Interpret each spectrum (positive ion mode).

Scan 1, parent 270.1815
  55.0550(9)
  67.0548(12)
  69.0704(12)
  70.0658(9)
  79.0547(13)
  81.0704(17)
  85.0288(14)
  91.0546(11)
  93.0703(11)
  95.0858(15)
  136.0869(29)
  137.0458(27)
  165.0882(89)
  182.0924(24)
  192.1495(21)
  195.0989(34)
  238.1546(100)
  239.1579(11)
Fragments with one fitting formula: 136.0869 C7H10N3+, 95.0858 C7H11+, 93.0703 C7H9+, 91.0546 C7H7+, 85.0288 C4H5O2+, 81.0704 C6H9+, 79.0547 C6H7+, 70.0658 C4H8N+, 69.0704 C5H9+, 67.0548 C5H7+, 55.0550 C4H7+. RT 2.3 min.

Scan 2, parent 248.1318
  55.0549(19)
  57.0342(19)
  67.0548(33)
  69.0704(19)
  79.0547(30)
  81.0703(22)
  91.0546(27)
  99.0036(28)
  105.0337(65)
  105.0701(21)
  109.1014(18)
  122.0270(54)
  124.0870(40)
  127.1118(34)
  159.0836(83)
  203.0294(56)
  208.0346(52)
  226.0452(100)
C11H22NO3S+; most likely C11H21NO3S as [M+H]+. No structure assigned. This scan alone may not settle the call. Confidence 0.74. RT 2.3 min.
Peaks:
- m/z 159.0836 C8H15OS+ loss of C3H7NO2
- m/z 127.1118 C8H15O+
- m/z 122.0270 C3H8NO2S+
- m/z 109.1014 C8H13+
- m/z 105.0701 C8H9+
- m/z 105.0337 C7H5O+
- m/z 91.0546 C7H7+
- m/z 81.0703 C6H9+
- m/z 79.0547 C6H7+
- m/z 69.0704 C5H9+
- m/z 67.0548 C5H7+
- m/z 57.0342 C3H5O+
- m/z 55.0549 C4H7+
Candidates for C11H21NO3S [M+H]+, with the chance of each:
- CCCCCC(=O)CCSCC(N)C(=O)O (in silico) 0.11
- not listed 0.89

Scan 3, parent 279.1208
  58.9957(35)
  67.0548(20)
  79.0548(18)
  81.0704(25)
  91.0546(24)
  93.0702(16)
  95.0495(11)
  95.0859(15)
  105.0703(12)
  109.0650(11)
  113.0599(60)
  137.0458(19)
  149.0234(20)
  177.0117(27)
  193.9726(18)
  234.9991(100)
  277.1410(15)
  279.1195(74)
Best ion formula, uncertain: C13H20NaO5+. Another ion of the same compound would help confirm this. Confidence 0.82. RT 2.3 min.
Peaks:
- m/z 279.1195 C13H20NaO5+ precursor
- m/z 149.0234 C8H5O3+
- m/z 113.0599 C6H9O2+
- m/z 109.0650 C7H9O+
- m/z 105.0703 C8H9+
- m/z 95.0859 C7H11+
- m/z 95.0495 C6H7O+
- m/z 93.0702 C7H9+
- m/z 91.0546 C7H7+
- m/z 81.0704 C6H9+
- m/z 79.0548 C6H7+
- m/z 67.0548 C5H7+

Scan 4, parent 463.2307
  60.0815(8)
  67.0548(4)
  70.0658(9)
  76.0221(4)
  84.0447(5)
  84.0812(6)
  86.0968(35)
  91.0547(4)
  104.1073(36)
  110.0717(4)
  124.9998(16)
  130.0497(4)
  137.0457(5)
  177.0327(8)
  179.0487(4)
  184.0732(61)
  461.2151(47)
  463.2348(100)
Fragments with one fitting formula: 130.0497 C5H8NO3+, 110.0717 C5H8N3+, 104.1073 C5H14NO+, 91.0547 C7H7+, 86.0968 C5H12N+, 84.0812 C5H10N+, 84.0447 C4H6NO+, 70.0658 C4H8N+, 67.0548 C5H7+, 60.0815 C3H10N+. Commonly read as 104.1073 (choline), 70.0658 (proline immonium), though other structures fit. RT 2.3 min.

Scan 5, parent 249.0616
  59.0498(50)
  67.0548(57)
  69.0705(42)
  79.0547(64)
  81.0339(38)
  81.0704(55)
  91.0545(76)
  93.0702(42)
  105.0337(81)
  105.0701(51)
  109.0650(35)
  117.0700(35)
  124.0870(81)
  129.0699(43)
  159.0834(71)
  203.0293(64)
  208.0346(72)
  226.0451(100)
Fragments with one fitting formula: 129.0699 C10H9+, 117.0700 C9H9+, 81.0339 C5H5O+, 59.0498 C3H7O+. RT 2.3 min.

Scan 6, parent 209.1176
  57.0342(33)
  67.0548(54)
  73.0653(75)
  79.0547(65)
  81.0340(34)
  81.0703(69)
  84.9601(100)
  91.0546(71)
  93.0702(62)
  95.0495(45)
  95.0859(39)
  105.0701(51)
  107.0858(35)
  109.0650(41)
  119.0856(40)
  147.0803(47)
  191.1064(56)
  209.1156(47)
Best ion formula, uncertain: C12H17O3+. This scan alone may not settle the call. Confidence 0.90. RT 2.3 min.
Peaks:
- m/z 209.1156 C12H17O3+ precursor
- m/z 191.1064 C12H15O2+ loss of H2O
- m/z 147.0803 C10H11O+ loss of C2H6O2
- m/z 119.0856 C9H11+ loss of C3H6O3
- m/z 109.0650 C7H9O+
- m/z 107.0858 C8H11+
- m/z 105.0701 C8H9+
- m/z 95.0859 C7H11+
- m/z 95.0495 C6H7O+
- m/z 93.0702 C7H9+
- m/z 91.0546 C7H7+
- m/z 81.0703 C6H9+
- m/z 81.0340 C5H5O+
- m/z 79.0547 C6H7+
- m/z 73.0653 C4H9O+
- m/z 67.0548 C5H7+
- m/z 57.0342 C3H5O+

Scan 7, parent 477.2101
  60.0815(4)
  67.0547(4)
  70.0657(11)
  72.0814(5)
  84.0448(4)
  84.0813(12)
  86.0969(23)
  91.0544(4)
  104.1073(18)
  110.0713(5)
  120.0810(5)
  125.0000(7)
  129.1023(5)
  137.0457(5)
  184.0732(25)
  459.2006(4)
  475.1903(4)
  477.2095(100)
Neutral losses: H2O to 459.2006. Fragments with one fitting formula: 129.1023 C6H13N2O+, 120.0810 C8H10N+, 110.0713 C5H8N3+, 104.1073 C5H14NO+, 91.0544 C7H7+, 86.0969 C5H12N+, 84.0813 C5H10N+, 84.0448 C4H6NO+, 72.0814 C4H10N+, 70.0657 C4H8N+, 67.0547 C5H7+, 60.0815 C3H10N+. Commonly read as 120.0810 (phenylalanine immonium), 110.0713 (histidine immonium), 104.1073 (choline), though other structures fit. RT 2.3 min.

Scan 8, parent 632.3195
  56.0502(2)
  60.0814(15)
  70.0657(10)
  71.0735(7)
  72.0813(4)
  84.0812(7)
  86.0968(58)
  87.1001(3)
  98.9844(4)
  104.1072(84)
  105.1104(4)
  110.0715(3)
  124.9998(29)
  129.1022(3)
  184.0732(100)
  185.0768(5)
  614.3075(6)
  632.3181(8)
Fragments with one fitting formula: 104.1072 C5H14NO+, 86.0968 C5H12N+, 84.0812 C5H10N+, 70.0657 C4H8N+, 60.0814 C3H10N+. Commonly read as 104.1072 (choline), though other structures fit. RT 2.4 min.

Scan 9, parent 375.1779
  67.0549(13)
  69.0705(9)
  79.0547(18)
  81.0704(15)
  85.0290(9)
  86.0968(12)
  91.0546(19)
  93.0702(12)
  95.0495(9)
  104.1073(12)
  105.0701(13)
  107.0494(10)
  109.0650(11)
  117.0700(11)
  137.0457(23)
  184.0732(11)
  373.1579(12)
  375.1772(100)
Fragments with one fitting formula: 117.0700 C9H9+, 109.0650 C7H9O+, 107.0494 C7H7O+, 105.0701 C8H9+, 104.1073 C5H14NO+, 95.0495 C6H7O+, 93.0702 C7H9+, 91.0546 C7H7+, 86.0968 C5H12N+, 85.0290 C4H5O2+, 81.0704 C6H9+, 79.0547 C6H7+, 69.0705 C5H9+, 67.0549 C5H7+. Commonly read as 104.1073 (choline), 91.0546 (benzyl or tropylium), though other structures fit. RT 2.4 min.

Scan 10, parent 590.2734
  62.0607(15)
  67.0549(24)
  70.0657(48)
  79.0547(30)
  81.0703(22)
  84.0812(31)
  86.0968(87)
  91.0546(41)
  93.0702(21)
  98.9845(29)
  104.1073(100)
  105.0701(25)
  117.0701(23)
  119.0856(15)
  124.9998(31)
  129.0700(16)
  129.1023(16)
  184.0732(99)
Fragments with one fitting formula: 129.1023 C6H13N2O+, 129.0700 C10H9+, 119.0856 C9H11+, 117.0701 C9H9+, 105.0701 C8H9+, 104.1073 C5H14NO+, 93.0702 C7H9+, 91.0546 C7H7+, 86.0968 C5H12N+, 84.0812 C5H10N+, 81.0703 C6H9+, 79.0547 C6H7+, 70.0657 C4H8N+, 67.0549 C5H7+, 62.0607 C2H8NO+. Commonly read as 104.1073 (choline), 91.0546 (benzyl or tropylium), 84.0812 (lysine or pipecolate immonium), though other structures fit. RT 2.4 min.

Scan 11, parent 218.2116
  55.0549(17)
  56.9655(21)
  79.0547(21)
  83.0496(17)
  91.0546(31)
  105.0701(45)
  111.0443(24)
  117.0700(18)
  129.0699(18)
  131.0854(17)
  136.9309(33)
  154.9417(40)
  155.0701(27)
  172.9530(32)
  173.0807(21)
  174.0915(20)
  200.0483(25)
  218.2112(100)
Best ion formula, uncertain: C12H28NO2+. RT 2.4 min.

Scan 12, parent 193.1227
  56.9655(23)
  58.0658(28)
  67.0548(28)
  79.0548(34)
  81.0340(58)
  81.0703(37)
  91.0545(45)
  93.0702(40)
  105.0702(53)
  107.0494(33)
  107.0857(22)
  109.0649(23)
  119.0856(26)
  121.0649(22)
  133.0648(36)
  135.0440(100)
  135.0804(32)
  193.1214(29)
Best ion formula, uncertain: C12H17O2+. This scan alone may not settle the call. Confidence 0.73. RT 2.4 min.
Peaks:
- m/z 193.1214 C12H17O2+ precursor
- m/z 135.0804 C9H11O+ loss of C3H6O
- m/z 135.0440 C8H7O2+ loss of C4H10
- m/z 133.0648 C9H9O+ loss of C3H8O
- m/z 121.0649 C8H9O+ loss of C4H8O
- m/z 119.0856 C9H11+ loss of C3H6O2
- m/z 109.0649 C7H9O+ loss of C5H8O
- m/z 107.0857 C8H11+ loss of C4H6O2
- m/z 107.0494 C7H7O+ loss of C5H10O
- m/z 105.0702 C8H9+ loss of C4H8O2
- m/z 93.0702 C7H9+
- m/z 91.0545 C7H7+
- m/z 81.0703 C6H9+
- m/z 81.0340 C5H5O+
- m/z 79.0548 C6H7+
- m/z 67.0548 C5H7+

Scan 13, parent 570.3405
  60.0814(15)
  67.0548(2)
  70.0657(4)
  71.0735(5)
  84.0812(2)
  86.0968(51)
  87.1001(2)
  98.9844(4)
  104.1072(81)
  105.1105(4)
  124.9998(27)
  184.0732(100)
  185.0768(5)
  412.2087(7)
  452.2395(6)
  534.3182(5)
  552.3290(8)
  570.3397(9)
A weak lead: LPC 18:1;O3, C26H52NO10P, [M+H]+. This scan alone may not settle the call. Confidence 0.86. RT 2.4 min.
Peaks:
- m/z 570.3397 C26H53NO10P+ precursor
- m/z 552.3290 C26H51NO9P+ loss of H2O
- m/z 534.3182 C26H49NO8P+ loss of 2 H2O
- m/z 184.0732 C5H15NO4P+
- m/z 124.9998 C2H6O4P+
- m/z 104.1072 C5H14NO+
- m/z 86.0968 C5H12N+
- m/z 70.0657 C4H8N+
- m/z 60.0814 C3H10N+

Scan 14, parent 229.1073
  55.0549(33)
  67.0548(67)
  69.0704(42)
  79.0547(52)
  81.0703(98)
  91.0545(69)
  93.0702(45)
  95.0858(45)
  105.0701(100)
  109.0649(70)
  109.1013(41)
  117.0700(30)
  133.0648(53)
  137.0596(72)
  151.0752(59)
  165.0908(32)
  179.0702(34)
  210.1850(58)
Neutral losses: C6H10O5 to 67.0548. Fragments with one fitting formula: 109.1013 C8H13+, 109.0649 C7H9O+, 105.0701 C8H9+, 95.0858 C7H11+, 93.0702 C7H9+, 91.0545 C7H7+, 81.0703 C6H9+, 79.0547 C6H7+, 69.0704 C5H9+, 67.0548 C5H7+, 55.0549 C4H7+. Commonly read as 91.0545 (benzyl or tropylium), though other structures fit. RT 2.4 min.

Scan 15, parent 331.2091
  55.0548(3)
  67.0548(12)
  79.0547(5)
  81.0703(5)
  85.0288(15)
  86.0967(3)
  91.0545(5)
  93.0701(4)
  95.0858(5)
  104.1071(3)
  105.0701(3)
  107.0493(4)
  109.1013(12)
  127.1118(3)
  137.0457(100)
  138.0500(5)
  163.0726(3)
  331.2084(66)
[M+Na]+ of C15H32O6; a weak lead is PPG (5), CC(O)COC(C)COC(C)COC(C)COC(C)CO or something close to it. Another ion of the same compound would help confirm this. Confidence 0.54. RT 2.4 min.
Peaks:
- m/z 331.2084 C15H32NaO6+ precursor
- m/z 137.0457 C4H9O5+
- m/z 109.1013 C8H13+
- m/z 95.0858 C7H11+
- m/z 91.0545 C7H7+
- m/z 85.0288 C4H5O2+
- m/z 81.0703 C6H9+
- m/z 79.0547 C6H7+
- m/z 67.0548 C5H7+

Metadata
Sample origin: Mus musculus
Acquired on: Q Exactive
Run details: material: heart slices; method: C8 column, positive mode, Q Exactive; extract: dichloromethane-methanol (3:1)
Data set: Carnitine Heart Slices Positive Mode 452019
